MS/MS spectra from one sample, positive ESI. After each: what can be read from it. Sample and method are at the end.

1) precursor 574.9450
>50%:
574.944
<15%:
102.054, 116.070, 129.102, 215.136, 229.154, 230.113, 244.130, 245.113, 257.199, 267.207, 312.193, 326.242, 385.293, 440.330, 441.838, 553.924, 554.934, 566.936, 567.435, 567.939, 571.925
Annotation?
Neutral losses: HF to 554.934. Fragments with one fitting formula: 116.070 C5H10NO2+, 102.054 C4H8NO2+. No confident formula. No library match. RT 391 s.

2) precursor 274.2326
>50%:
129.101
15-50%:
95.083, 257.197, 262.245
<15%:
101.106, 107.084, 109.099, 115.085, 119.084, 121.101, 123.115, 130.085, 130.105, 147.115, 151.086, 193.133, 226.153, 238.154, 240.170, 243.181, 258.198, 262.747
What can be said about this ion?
Fragments with one fitting formula: 101.106 C5H13N2+. No confident formula. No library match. RT 393 s.

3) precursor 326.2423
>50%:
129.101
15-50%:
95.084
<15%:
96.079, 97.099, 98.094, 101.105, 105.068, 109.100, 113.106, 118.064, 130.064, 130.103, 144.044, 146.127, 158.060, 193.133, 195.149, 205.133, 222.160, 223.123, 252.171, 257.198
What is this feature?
Fragments with one fitting formula: 146.127 C6H16N3O+, 113.106 C6H13N2+, 101.105 C5H13N2+, 98.094 C6H12N+, 97.099 C7H13+. Tentative formulas, best first: C17H32N3O3+ (87% of fragment height). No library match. RT 391 s.

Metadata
Sample origin: Xenorhabdus
Instrument: impact
Preparation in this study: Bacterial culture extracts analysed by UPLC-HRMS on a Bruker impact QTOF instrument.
Study: Xenorhabdus Photorhabdus GoetheUni
Tags: Xenorhabdus, Photorhabus
MassIVE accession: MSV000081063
